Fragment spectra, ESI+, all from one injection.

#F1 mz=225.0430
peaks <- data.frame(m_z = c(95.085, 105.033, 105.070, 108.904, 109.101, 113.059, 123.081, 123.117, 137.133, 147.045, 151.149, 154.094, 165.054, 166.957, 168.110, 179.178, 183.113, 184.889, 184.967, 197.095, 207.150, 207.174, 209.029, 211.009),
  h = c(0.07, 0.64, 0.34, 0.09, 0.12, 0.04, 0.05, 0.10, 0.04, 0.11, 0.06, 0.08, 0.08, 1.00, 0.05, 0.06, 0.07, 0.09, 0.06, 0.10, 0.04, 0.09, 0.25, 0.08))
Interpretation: Small ions: 105.070 C8H9+. No confident formula. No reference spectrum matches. Retention 11.2 min.

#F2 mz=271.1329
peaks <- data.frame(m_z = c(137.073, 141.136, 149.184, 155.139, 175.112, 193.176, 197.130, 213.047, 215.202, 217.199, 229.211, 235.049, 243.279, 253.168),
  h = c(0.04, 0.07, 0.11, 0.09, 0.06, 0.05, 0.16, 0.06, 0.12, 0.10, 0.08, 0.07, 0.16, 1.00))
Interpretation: Composition C17H19O3+; not identified further. A better scan would help confirm this. Some main peaks are unassigned, so the spectrum may be mixed. Retention 11.3 min.

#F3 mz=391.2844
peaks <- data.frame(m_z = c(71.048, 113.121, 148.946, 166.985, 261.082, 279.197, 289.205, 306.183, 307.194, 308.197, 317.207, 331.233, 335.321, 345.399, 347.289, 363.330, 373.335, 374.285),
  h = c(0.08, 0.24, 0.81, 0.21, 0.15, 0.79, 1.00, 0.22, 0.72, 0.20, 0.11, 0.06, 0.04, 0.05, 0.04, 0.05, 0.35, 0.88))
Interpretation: Tentative composition C24H39O4+. Some main peaks are unassigned, so the spectrum may be mixed. Retention 11.4 min.

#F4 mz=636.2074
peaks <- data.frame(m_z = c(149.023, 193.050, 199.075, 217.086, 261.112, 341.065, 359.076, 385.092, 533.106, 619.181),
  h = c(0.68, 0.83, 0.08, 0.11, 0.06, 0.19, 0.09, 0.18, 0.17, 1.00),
  ann = c("C8H5O3+", "C10H9O4+", "C13H11O2+", "C13H13O3+", "C15H17O4+", "C18H13O7+", "C18H15O8+", "C20H17O8+", "C28H21O11+", "C33H31O12+ (loss of NH3)"))
Interpretation: Ion C33H34NO12+, likely [M+NH4]+ of C33H30O12; structure open. (p = 0.87). Retention 11.5 min.

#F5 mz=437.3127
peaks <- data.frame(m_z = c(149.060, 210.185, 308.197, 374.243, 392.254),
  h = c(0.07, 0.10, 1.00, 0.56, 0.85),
  ann = c("C9H9O2+", "C13H24NO+", "C16H26N3O3+", "C21H32N3O3+ (loss of C2H9NO)", "C21H34N3O4+ (loss of C2H7N)"))
Interpretation: Tentative composition C23H41N4O4+. (p = 0.54). Retention 11.6 min.

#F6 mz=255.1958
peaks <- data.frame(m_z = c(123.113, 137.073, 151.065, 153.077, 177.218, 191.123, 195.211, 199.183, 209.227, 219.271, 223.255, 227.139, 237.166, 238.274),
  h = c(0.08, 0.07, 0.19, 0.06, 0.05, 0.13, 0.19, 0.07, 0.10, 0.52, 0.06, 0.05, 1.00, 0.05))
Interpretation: Composition C15H27O3+; not identified further. A better scan would help confirm this. Some main peaks are unassigned, so the spectrum may be mixed. Retention 11.7 min.

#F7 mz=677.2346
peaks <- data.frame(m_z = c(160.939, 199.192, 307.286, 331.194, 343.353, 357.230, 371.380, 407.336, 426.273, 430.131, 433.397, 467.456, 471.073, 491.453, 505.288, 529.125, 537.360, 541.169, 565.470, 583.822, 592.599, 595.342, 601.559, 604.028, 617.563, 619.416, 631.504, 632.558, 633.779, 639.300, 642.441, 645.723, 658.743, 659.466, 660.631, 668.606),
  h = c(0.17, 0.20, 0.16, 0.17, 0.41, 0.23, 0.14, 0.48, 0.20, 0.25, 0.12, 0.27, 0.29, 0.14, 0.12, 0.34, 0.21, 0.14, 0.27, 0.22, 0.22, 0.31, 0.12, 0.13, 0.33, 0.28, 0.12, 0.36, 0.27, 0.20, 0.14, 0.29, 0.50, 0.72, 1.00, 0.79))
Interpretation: Tentative composition C35H37N2O12+. This ion alone may not settle the call. Some main peaks are unassigned, so the spectrum may be mixed. Retention 11.7 min.

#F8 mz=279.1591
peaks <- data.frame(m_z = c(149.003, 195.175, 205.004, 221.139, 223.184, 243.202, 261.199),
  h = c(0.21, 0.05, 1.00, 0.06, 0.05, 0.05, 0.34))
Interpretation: Composition C16H23O4+; not identified further. A better scan would help confirm this. Some main peaks are unassigned, so the spectrum may be mixed. Retention 11.8 min.

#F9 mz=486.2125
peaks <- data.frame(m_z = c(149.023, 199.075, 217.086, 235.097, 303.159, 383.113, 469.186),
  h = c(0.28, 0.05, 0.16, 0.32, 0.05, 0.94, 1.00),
  ann = c("C8H5O3+", "C13H11O2+", "C13H13O3+", "C13H15O4+", "C18H23O4+", "C21H19O7+", "C26H29O8+ (loss of NH3)"))
Interpretation: Ion C26H32NO8+, likely [M+NH4]+ of C26H28O8; structure open. (p = 0.79). Retention 11.9 min.
Structure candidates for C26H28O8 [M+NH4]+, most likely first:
  CC1(C)COC(=O)c2ccc(cc2)C(=O)OCC(C)(C)COC(=O)c2ccc(cc2)C(=O)OC1 23%
  CC1(C)COC(=O)c2cccc(c2)C(=O)OCC(C)(C)COC(=O)c2cccc(c2)C(=O)OC1 20%
  CC1(C)COC(=O)c2ccccc2C(=O)OCC(C)(C)COC(=O)c2ccccc2C(=O)OC1 17%
  O=C1OCCCCCOC(=O)c2ccc(cc2)C(=O)OCCCCCOC(=O)c2ccc1cc2 4%
  not listed 36%

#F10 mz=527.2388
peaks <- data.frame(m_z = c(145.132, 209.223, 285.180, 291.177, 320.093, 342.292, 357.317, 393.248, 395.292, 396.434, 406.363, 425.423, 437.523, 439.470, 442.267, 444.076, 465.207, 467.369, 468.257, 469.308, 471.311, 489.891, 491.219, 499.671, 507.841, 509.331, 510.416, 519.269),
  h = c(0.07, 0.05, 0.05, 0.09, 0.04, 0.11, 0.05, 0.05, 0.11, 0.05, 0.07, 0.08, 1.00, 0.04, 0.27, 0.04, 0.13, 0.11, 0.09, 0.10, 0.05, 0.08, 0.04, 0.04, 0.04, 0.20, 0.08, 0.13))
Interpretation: Tentative composition C28H35N2O8+. This ion alone may not settle the call. Some main peaks are unassigned, so the spectrum may be mixed. Retention 11.9 min.

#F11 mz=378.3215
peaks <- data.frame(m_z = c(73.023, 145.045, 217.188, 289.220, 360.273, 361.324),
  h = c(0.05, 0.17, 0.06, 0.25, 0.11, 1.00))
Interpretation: Tentative composition C20H44NO5+. A better scan would help confirm this. Some main peaks are unassigned, so the spectrum may be mixed. Retention 12.1 min.

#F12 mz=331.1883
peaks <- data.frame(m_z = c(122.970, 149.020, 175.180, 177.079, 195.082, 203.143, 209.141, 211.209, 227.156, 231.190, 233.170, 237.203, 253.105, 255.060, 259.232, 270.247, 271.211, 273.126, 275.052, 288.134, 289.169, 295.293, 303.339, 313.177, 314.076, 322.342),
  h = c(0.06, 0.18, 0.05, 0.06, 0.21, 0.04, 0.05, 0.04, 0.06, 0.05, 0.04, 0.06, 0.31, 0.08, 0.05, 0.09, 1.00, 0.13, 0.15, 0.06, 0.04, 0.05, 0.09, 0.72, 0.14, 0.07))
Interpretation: Tentative composition C18H28NaO4+. A better scan would help confirm this. Some main peaks are unassigned, so the spectrum may be mixed. Retention 12.1 min.

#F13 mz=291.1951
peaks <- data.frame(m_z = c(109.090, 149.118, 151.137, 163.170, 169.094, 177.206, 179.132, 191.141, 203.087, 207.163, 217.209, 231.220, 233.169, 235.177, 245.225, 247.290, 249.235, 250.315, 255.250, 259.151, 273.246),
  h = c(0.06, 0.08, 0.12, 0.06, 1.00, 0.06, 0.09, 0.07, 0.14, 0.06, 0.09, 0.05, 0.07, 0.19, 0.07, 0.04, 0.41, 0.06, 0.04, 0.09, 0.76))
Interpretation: Composition C18H27O3+; not identified further. A better scan would help confirm this. Some main peaks are unassigned, so the spectrum may be mixed. Retention 12.2 min.

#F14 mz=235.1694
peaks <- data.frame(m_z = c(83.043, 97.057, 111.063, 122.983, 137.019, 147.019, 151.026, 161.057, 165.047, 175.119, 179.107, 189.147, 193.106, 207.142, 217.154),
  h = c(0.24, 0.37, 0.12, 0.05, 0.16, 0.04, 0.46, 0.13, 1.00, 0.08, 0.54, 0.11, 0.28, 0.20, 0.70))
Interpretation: Tentative composition C15H23O2+. Some main peaks are unassigned, so the spectrum may be mixed. Retention 12.2 min.

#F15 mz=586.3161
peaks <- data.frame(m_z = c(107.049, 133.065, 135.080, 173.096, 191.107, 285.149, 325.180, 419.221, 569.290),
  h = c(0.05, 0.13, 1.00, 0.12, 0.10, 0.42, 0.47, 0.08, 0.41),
  ann = c("C7H7O+", "C9H9O+", "C9H11O+", "C12H13O+", "C12H15O2+", "C18H21O3+", "C21H25O3+", "C27H31O4+", "C36H41O6+ (loss of NH3)"))
Interpretation: [M+NH4]+ of C36H40O6; a weak lead is CC(C)(c1ccc(O)cc1)c1ccc(OCC(O)COc2ccc(C(C)(C)c3ccc(OCC4CO4)cc3)cc2)cc1 or something close to it. Class: Benzene and substituted derivatives. (p = 0.50). Retention 12.2 min.
Structure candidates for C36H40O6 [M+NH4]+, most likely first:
  CC(C)(c1ccc(O)cc1)c1ccc(OCC(O)COc2ccc(C(C)(C)c3ccc(OCC4CO4)cc3)cc2)cc1 39%
  CC1(C)c2ccc(cc2)OCC(O)COc2ccc(cc2)C(C)(C)c2ccc(cc2)OCC(O)COc2ccc1cc2 32%
  not listed 29%

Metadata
Source: Homo sapiens
Instrument: LTQ Orbitrap Velos
Sample metadata: material: primary lung fibroblasts; method: lipidomics LC-MS/MS, positive mode, HSS T3, LTQ Orbitrap Velos; treatment: icMERS-CoV infection; time: 12 h
Data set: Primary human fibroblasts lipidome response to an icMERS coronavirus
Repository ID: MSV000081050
